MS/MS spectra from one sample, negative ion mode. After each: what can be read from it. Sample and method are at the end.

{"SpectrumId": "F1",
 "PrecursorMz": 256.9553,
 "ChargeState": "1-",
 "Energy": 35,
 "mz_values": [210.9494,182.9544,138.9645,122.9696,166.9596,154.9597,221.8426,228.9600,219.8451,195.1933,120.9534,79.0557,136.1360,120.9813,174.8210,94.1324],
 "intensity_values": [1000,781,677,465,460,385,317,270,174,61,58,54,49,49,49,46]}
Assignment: Reads as inorganic or metal-containing ion. (p = 0.80). Retention time: 13.6 min.

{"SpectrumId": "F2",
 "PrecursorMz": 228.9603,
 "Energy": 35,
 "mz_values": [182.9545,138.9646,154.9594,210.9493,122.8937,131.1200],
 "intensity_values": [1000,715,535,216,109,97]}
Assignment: Reads as inorganic or metal-containing ion. (p = 0.80). Retention time: 13.6 min.

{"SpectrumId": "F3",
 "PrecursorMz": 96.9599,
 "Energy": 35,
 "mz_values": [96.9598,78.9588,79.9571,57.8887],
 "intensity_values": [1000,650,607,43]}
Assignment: Reads as inorganic or metal-containing ion. A better scan would help confirm this. (p = 0.78). Retention time: 13.6 min.

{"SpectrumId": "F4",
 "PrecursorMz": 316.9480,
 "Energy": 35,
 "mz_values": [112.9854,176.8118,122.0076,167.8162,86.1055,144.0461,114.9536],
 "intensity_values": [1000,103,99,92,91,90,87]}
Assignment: Reads as inorganic or metal-containing ion. (p = 0.65). Retention time: 13.6 min.

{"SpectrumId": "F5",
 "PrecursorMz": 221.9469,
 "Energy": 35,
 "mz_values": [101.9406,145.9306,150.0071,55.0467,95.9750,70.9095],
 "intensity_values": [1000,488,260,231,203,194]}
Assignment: Reads as inorganic or metal-containing ion. (p = 0.65). Retention time: 13.6 min.

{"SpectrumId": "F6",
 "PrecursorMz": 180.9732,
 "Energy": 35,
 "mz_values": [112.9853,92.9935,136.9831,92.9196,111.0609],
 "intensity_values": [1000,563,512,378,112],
 "label": ["C2F3O2- (loss of CHNaO2)","","C2HF3NaO2- (loss of CO2)","",""]}
Assignment: Likely Trifluoroacetic acid, O=C(O)C(F)(F)F (C2HF3O2, [M-H+HCOONa]-). This ion alone may not settle the call. (p = 0.73). Retention time: 13.7 min.

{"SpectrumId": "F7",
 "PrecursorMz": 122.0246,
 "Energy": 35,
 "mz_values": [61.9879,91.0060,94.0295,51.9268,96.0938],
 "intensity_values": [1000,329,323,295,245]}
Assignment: Ion formula probably C6H4NO2-. A better scan would help confirm this. Much of the strong signal is not assigned to this ion. Retention time: 13.7 min.

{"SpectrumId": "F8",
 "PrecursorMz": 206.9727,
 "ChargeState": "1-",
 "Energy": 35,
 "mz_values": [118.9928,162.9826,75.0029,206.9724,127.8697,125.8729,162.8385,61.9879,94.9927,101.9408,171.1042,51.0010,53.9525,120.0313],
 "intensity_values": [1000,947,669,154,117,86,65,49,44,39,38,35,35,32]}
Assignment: Reads as inorganic or metal-containing ion. (p = 0.80). Retention time: 13.7 min.

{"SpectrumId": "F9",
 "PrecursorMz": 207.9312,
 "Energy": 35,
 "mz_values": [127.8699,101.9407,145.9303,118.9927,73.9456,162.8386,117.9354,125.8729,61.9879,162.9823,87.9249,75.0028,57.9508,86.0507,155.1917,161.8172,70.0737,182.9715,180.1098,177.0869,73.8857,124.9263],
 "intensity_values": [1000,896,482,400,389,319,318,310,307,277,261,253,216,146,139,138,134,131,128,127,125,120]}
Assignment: Reads as inorganic or metal-containing ion. (p = 0.80). Retention time: 13.7 min.

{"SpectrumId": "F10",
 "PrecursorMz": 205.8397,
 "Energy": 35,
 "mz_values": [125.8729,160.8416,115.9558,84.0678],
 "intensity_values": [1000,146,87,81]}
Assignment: Reads as inorganic or metal-containing ion. (p = 0.80). Retention time: 13.6 min.

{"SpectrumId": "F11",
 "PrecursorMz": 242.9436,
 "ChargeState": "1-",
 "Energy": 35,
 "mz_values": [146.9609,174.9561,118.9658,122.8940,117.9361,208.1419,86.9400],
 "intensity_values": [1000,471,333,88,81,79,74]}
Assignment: Reads as inorganic or metal-containing ion. A better scan would help confirm this. (p = 0.78). Retention time: 13.6 min.

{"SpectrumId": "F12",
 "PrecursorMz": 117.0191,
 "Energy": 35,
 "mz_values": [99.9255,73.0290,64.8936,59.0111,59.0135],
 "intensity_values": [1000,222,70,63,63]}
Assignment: C4H5O4-; most likely C4H6O4 as [M-H]-. No structure assigned. The spectrum may be mixed. Retention time: 13.6 min.

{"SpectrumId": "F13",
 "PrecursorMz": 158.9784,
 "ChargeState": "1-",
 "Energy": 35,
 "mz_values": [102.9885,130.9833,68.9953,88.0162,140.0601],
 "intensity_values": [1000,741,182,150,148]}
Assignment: Reads as magnesium adduct ion (MgC3H3O6-). A better scan would help confirm this. (p = 0.84). Retention time: 13.6 min.

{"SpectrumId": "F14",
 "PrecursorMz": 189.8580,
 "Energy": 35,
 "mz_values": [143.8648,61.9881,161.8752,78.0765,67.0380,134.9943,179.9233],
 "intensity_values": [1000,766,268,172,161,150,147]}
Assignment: Reads as inorganic or metal-containing ion. A better scan would help confirm this. (p = 0.78). Retention time: 13.6 min.

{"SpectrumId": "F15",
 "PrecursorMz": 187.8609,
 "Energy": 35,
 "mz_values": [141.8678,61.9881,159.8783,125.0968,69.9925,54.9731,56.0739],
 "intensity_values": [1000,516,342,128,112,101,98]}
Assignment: Reads as inorganic or metal-containing ion. (p = 0.80). Retention time: 13.6 min.

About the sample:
Organism: Vibrio cholerae
Instrument: Thermo Fusion Orbitrap
Material: bacterial cells
Strain: N16961 background
Method: rp neg
Project: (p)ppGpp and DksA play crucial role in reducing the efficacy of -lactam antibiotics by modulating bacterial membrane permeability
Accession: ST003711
